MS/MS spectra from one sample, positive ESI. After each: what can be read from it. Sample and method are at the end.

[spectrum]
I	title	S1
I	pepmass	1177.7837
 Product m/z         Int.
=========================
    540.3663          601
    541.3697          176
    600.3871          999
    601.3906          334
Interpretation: Composition C66H110N2NaO14+; not identified further. Another ion of the same compound would help confirm this. Much of the strong signal is not assigned to this ion. RT 14.2 min.

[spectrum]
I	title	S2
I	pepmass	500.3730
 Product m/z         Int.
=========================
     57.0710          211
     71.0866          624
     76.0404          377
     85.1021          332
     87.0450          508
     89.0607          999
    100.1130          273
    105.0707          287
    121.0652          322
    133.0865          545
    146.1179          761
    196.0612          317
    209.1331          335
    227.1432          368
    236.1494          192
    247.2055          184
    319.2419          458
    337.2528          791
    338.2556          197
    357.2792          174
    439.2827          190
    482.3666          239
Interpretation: Small ions: 146.1179 C7H16NO2+, 133.0865 C6H13O3+, 121.0652 C8H9O+, 105.0707 C8H9+, 100.1130 C6H14N+, 89.0607 C4H9O2+, 87.0450 C4H7O2+, 85.1021 C6H13+. Often a marker: 133.0865 (polyethylene glycol unit), 89.0607 (polyethylene glycol unit); isomers are possible. No confident formula. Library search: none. RT 14.3 min.

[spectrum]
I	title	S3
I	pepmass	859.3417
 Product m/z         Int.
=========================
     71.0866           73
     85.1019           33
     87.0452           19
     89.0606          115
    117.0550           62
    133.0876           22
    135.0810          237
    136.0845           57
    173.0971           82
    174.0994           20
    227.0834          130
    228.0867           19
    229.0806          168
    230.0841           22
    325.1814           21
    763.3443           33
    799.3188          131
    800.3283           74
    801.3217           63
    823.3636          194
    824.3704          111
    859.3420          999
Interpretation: Small ions: 135.0810 C9H11O+, 117.0550 C5H9O3+, 89.0606 C4H9O2+, 85.1019 C6H13+. Often a marker: 89.0606 (polyethylene glycol unit); isomers are possible. No confident formula. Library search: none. RT 14.3 min.

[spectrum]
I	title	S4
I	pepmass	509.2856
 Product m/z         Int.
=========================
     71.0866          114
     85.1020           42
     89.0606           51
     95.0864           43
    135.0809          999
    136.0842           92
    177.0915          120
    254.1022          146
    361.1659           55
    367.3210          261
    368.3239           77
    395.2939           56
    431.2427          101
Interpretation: Small ions: 135.0809 C9H11O+, 89.0606 C4H9O2+. No confident formula. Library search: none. RT 14.3 min.

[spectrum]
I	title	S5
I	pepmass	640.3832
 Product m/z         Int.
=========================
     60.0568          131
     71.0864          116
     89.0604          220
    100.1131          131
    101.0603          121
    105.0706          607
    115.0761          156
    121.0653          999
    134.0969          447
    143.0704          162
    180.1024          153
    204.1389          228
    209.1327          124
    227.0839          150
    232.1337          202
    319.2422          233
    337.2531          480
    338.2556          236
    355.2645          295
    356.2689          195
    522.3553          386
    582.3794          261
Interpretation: Ion formula probably C37H54NO8+. This scan alone may not settle the call. (p = 0.69). RT 14.3 min.
Peaks:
71.0864 C5H11+
100.1131 C6H14N+
101.0603 C5H9O2+
105.0706 C8H9+
115.0761 C6H11O2+
121.0653 C8H9O+
134.0969 C9H12N+
180.1024 C10H14NO2+
204.1389 C13H18NO+
209.1327 C16H17+
232.1337 C14H18NO2+
319.2422 C24H31+
337.2531 C24H33O+
355.2645 C24H35O2+
522.3553 C30H50O7+•
582.3794 C35H52NO6+ loss of C2H2O2

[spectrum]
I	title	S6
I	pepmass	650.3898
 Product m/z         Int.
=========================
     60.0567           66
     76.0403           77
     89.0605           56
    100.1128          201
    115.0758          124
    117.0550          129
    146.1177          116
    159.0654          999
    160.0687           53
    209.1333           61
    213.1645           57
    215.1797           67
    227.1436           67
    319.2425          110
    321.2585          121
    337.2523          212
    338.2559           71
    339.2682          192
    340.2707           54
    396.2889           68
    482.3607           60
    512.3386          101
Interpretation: Ranked ion formulas (unconfirmed): C35H56NO10+ (score 0.58, explains 100%). If C35H56NO10+: assigned ions: 512.3386 C31H46NO5+, 339.2682 C24H35O+, 337.2523 C24H33O+, 321.2585 C24H33+, 319.2425 C24H31+, 227.1436 C16H19O+, 215.1797 C16H23+, 213.1645 C16H21+, 209.1333 C16H17+, 159.0654 C7H11O4+, 117.0550 C5H9O3+, 115.0758 C6H11O2+. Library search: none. RT 14.4 min.

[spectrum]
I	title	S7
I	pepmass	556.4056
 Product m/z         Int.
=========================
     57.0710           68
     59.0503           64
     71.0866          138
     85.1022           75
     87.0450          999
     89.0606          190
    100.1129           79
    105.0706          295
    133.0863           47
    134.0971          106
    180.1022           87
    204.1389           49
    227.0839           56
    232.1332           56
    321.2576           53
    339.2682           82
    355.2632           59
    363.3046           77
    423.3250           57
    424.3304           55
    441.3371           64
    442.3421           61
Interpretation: Small ions: 134.0971 C9H12N+, 105.0706 C8H9+, 100.1129 C6H14N+, 89.0606 C4H9O2+, 87.0450 C4H7O2+, 85.1022 C6H13+. Often a marker: 89.0606 (polyethylene glycol unit); isomers are possible. No confident formula. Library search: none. RT 14.4 min.

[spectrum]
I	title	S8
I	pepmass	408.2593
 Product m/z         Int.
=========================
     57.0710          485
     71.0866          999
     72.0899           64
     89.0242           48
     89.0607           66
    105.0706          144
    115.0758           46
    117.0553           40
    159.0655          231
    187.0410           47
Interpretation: Small ions: 105.0706 C8H9+, 89.0607 C4H9O2+. No confident formula. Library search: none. RT 14.4 min.

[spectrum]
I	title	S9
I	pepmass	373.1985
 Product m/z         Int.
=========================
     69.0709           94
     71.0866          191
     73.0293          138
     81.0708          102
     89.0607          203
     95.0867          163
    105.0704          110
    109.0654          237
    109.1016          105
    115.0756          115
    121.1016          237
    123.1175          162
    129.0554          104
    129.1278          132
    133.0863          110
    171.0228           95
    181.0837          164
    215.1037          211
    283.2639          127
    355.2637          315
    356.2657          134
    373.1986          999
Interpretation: Ion C20H30NaO5+, likely [M+Na]+ of C20H30O5; structure open. (p = 0.96). RT 14.6 min.
Peaks:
69.0709 C5H9+
71.0866 C5H11+
73.0293 C3H5O2+
81.0708 C6H9+
95.0867 C7H11+
105.0704 C8H9+
109.0654 C7H9O+
109.1016 C8H13+
115.0756 C6H11O2+
121.1016 C9H13+
123.1175 C9H15+
129.0554 C6H9O3+
129.1278 C8H17O+
181.0837 C8H14NaO3+ loss of C12H16O2
373.1986 C20H30NaO5+ (precursor)

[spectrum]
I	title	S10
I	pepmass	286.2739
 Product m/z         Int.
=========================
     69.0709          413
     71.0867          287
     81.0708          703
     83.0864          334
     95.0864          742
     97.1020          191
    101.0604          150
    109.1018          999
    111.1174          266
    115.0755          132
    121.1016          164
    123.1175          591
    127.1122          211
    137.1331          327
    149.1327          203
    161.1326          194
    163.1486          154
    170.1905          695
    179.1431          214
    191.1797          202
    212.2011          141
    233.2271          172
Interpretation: Ion formula probably C17H36NO2+. (p = 0.90). RT 14.6 min.
Peaks:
69.0709 C5H9+
71.0867 C5H11+
81.0708 C6H9+
83.0864 C6H11+
95.0864 C7H11+ loss of C10H25NO2
97.1020 C7H13+ loss of C10H23NO2
101.0604 C5H9O2+ loss of C12H27N
109.1018 C8H13+ loss of C9H23NO2
111.1174 C8H15+ loss of C9H21NO2
115.0755 C6H11O2+ loss of C11H25N
121.1016 C9H13+ loss of C8H23NO2
123.1175 C9H15+ loss of C8H21NO2
127.1122 C8H15O+ loss of C9H21NO
137.1331 C10H17+ loss of C7H19NO2
149.1327 C11H17+ loss of C6H19NO2
170.1905 C11H24N+ loss of C6H12O2
191.1797 C14H23+ loss of C3H13NO2
212.2011 C13H26NO+ loss of C4H10O
233.2271 C17H29+ loss of 2 H2O + NH3

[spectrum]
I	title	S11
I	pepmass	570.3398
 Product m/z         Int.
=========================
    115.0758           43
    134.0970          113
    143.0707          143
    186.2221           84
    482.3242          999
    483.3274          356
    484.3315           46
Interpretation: Ion C31H49NNaO7+, likely [M+Na]+ of C31H49NO7; structure open. Another ion of the same compound would help confirm this. (p = 0.79). RT 14.7 min.
Peaks:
115.0758 C6H11O2+
134.0970 C9H12N+
186.2221 C12H28N+
482.3242 C28H45NNaO4+ loss of C3H4O3

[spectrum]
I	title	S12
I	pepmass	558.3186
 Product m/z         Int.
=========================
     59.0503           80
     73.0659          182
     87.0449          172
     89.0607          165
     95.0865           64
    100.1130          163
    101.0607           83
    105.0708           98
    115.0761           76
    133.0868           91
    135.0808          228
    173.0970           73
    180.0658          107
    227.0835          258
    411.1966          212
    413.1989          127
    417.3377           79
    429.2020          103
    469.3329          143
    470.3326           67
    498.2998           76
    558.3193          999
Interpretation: Ion C30H49KNO6+, likely [M+K]+ of C30H49NO6; structure open. Class: Steroids and steroid derivatives. Another ion of the same compound would help confirm this. (p = 0.75). RT 14.7 min.
Peaks:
73.0659 C4H9O+
87.0449 C4H7O2+
95.0865 C7H11+
100.1130 C6H14N+
101.0607 C5H9O2+
105.0708 C8H9+
115.0761 C6H11O2+
135.0808 C9H11O+
173.0970 C12H13O+
180.0658 C9H10NO3+
227.0835 C13H16KO+
413.1989 C22H32KNO4+•
417.3377 C27H45O3+ loss of C3H4KNO3
469.3329 C30H45O4+ loss of H4KNO2
498.2998 C28H45KNO4+ loss of C2H4O2
558.3193 C30H49KNO6+ (precursor)

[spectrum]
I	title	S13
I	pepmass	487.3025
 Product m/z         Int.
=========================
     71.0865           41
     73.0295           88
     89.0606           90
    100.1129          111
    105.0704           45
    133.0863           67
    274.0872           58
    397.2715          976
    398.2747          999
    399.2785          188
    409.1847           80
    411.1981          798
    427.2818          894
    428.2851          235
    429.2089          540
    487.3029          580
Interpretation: Ion C27H44NaO6+, likely [M+Na]+ of C27H44O6; structure open. Much of the strong signal is not assigned to this ion. RT 14.8 min.

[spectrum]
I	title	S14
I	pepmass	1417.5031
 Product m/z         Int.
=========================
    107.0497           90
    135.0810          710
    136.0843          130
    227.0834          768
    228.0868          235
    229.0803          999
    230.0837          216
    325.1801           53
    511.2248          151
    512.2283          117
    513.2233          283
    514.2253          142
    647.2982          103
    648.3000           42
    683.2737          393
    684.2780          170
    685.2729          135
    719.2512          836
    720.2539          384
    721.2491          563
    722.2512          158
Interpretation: Small ions: 135.0810 C9H11O+, 107.0497 C7H7O+. No confident formula. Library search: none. RT 14.9 min.

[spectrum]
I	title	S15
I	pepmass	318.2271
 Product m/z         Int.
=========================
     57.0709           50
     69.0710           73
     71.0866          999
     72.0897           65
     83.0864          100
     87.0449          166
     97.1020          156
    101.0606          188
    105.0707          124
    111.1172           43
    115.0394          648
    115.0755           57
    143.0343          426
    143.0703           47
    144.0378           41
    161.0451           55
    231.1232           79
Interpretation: Ion formula probably C16H32NO5+. (p = 0.57). RT 14.9 min.
Peaks:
57.0709 C4H9+
69.0710 C5H9+
71.0866 C5H11+
83.0864 C6H11+
87.0449 C4H7O2+
97.1020 C7H13+
101.0606 C5H9O2+
105.0707 C8H9+
111.1172 C8H15+
115.0394 C5H7O3+
115.0755 C6H11O2+
143.0343 C6H7O4+ loss of C10H25NO
161.0451 C6H9O5+ loss of C10H23N
231.1232 C11H19O5+ loss of C5H13N

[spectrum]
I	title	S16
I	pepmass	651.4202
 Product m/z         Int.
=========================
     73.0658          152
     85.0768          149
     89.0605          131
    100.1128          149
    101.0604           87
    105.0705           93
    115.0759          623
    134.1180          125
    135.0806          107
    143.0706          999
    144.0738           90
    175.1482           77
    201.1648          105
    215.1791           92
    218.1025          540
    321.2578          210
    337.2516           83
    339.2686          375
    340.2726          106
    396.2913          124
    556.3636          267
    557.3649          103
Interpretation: Small ions: 134.1180 C6H16NO2+, 115.0759 C6H11O2+, 105.0705 C8H9+, 101.0604 C5H9O2+, 100.1128 C6H14N+, 89.0605 C4H9O2+, 85.0768 C4H9N2+. Ranked ion formulas (unconfirmed): C35H59N2O9+ (score 0.32, explains 89%). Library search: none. RT 14.9 min.

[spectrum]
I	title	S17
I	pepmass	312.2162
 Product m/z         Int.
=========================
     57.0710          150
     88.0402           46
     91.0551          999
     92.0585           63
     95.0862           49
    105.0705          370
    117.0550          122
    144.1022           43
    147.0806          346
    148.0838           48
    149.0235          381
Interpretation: Ion C17H30NO4+, likely [M+NH4]+ of C17H26O4; structure open. (p = 0.83). RT 15.0 min.
Peaks:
57.0710 C4H9+
91.0551 C7H7+
95.0862 C7H11+
105.0705 C8H9+
117.0550 C5H9O3+ loss of C12H21NO
147.0806 C10H11O+ loss of C7H19NO3
149.0235 C8H5O3+ loss of C9H25NO

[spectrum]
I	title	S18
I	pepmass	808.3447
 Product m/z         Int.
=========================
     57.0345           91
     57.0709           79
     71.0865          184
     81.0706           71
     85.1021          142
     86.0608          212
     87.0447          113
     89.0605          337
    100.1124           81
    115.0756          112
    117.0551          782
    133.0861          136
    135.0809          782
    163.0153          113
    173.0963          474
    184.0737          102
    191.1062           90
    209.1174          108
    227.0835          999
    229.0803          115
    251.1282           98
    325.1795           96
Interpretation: Small ions: 135.0809 C9H11O+, 117.0551 C5H9O3+, 115.0756 C6H11O2+, 100.1124 C6H14N+, 89.0605 C4H9O2+, 87.0447 C4H7O2+, 86.0608 C4H8NO+, 85.1021 C6H13+, 81.0706 C6H9+, 57.0345 C3H5O+. Often a marker: 89.0605 (polyethylene glycol unit); isomers are possible. No confident formula. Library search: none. RT 15.0 min.

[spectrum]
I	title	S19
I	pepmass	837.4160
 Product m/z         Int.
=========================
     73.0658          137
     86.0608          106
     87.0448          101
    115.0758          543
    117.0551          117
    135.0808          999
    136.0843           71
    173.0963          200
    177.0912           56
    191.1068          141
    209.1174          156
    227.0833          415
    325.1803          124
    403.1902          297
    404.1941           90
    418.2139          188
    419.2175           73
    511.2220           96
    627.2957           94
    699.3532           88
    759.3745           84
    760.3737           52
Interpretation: Small ions: 135.0808 C9H11O+, 117.0551 C5H9O3+, 115.0758 C6H11O2+, 87.0448 C4H7O2+, 86.0608 C4H8NO+. No confident formula. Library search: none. RT 15.0 min.

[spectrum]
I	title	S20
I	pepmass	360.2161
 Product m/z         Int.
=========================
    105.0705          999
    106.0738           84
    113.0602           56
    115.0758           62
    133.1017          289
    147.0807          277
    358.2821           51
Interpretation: Ion formula probably C21H30NO4+. (p = 0.81). RT 15.0 min.
Peaks:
105.0705 C8H9+
113.0602 C6H9O2+
115.0758 C6H11O2+
133.1017 C10H13+
147.0807 C10H11O+

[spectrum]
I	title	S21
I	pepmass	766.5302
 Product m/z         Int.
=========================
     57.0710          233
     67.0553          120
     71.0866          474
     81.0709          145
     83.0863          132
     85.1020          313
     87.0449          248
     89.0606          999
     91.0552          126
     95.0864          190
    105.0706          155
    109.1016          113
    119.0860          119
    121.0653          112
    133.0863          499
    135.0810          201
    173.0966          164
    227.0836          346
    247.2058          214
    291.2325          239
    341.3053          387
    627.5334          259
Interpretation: Ion C39H76NO13+, likely [M+NH4]+ of C39H72O13; structure open. (p = 0.74). RT 15.0 min.
Peaks:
57.0710 C4H9+
67.0553 C5H7+
71.0866 C5H11+
81.0709 C6H9+
83.0863 C6H11+
85.1020 C6H13+
87.0449 C4H7O2+
89.0606 C4H9O2+
91.0552 C7H7+
95.0864 C7H11+
105.0706 C8H9+
109.1016 C8H13+
119.0860 C9H11+
121.0653 C8H9O+
133.0863 C6H13O3+
135.0810 C9H11O+
173.0966 C12H13O+
247.2058 C17H27O+
291.2325 C19H31O2+
341.3053 C21H41O3+
Candidates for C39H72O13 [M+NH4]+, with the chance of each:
0.45 CCCCCCCCCc1ccc(OCCOCCOCCOCCOCCOCCOCCOCCOCCOCCOCCOCCO)cc1
0.55 none of these

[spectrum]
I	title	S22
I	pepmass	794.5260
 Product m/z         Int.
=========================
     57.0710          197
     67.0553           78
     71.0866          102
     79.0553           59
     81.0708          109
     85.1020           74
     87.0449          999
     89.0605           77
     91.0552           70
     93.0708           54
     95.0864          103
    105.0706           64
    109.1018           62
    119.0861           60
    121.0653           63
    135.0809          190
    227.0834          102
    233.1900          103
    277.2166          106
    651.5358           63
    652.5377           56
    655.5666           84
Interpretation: Ion formula probably C40H76NO14+. (p = 0.54). RT 15.0 min.
Peaks:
67.0553 C5H7+
71.0866 C5H11+
79.0553 C6H7+
81.0708 C6H9+
85.1020 C6H13+
87.0449 C4H7O2+
89.0605 C4H9O2+
91.0552 C7H7+
93.0708 C7H9+
95.0864 C7H11+
105.0706 C8H9+
109.1018 C8H13+
119.0861 C9H11+
121.0653 C8H9O+
135.0809 C9H11O+
233.1900 C16H25O+
277.2166 C18H29O2+
Candidates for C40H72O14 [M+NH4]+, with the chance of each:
0.18 Roselipin 1B, CCC(C)CC(C)CC(C)C(OC1OC(CO)C(O)C(O)C1O)C(C)C=C(C)C(O)C(C)C=C(C)C(O)C(C)C=C(C)C(=O)OCC(O)C(O)C(O)CO
0.04 CCCCCCCCc1ccc(OCCOCCOCCOCCOCCOCCOCCOCCOCCOCCOCCOCCOC(C)=O)cc1
0.78 none of these

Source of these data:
Species: Fusarium fujikuroi
Acquired on: Q Exactive
Sample metadata: material: culture extract; medium: high-nitrogen ICI medium (60 mM NH4NO3); treatment: unconditioned medium control
Data set: Fusarium
